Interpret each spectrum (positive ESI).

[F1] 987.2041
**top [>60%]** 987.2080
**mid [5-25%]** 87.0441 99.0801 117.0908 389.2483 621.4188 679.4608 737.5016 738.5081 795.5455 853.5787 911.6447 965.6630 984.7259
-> Small ions: 87.0441 C4H7O2+. No formula scored well. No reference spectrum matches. Observed at 605 s.

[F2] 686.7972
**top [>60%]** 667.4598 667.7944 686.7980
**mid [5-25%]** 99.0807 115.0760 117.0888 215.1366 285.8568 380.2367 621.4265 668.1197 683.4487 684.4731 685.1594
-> Small ions: 115.0760 C6H11O2+, 99.0807 C6H11O+. No formula scored well. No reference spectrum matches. Observed at 606 s.

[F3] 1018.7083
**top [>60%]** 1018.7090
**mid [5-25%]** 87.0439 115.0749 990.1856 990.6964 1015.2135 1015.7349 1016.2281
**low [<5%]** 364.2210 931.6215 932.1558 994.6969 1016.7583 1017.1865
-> Small ions: 87.0439 C4H7O2+. No formula scored well. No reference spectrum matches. Observed at 609 s.

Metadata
Organism or sample type: Homo sapiens
MS platform: maXis
Study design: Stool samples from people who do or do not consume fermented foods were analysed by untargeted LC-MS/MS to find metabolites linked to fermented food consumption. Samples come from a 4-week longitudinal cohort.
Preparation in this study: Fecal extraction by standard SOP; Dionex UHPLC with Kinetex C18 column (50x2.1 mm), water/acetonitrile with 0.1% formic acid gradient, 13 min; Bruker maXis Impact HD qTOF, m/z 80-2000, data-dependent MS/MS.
Material: feces
Project: Danone fermentation study
Keywords: fecal, fermentation, fermented foods
